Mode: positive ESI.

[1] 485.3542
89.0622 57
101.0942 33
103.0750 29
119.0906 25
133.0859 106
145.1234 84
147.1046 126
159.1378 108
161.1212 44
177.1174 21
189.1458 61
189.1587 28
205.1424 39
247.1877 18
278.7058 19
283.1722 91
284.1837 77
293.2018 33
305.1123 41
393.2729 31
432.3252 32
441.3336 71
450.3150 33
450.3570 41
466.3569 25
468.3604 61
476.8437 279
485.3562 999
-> Small ions: 145.1234 C8H17O2+. tR 0.7 min.

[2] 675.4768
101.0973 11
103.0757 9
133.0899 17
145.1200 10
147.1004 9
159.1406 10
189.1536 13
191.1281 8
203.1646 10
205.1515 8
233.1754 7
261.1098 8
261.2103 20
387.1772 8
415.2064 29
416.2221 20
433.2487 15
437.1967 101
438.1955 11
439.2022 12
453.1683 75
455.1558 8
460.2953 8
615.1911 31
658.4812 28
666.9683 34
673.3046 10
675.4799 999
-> Small ions: 101.0973 C6H13O+. tR 0.7 min.

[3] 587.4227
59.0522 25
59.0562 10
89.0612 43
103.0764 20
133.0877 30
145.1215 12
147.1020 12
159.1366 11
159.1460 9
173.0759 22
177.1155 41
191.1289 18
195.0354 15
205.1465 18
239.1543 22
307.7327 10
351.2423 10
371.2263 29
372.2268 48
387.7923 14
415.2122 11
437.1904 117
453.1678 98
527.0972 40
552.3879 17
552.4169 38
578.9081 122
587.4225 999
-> Losses from the precursor: H2O + NH3 to 552.3879. Small ions: 103.0764 C5H11O2+. tR 0.7 min.

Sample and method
Species: Homo sapiens
Study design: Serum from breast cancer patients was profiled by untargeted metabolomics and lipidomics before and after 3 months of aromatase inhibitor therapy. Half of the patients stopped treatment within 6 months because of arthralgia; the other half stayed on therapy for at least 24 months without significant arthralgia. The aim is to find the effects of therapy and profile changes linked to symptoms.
Material: serum
Clinical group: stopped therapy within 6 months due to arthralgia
Method: positive mode
Treatment: before aromatase inhibitor therapy
Time: baseline
Data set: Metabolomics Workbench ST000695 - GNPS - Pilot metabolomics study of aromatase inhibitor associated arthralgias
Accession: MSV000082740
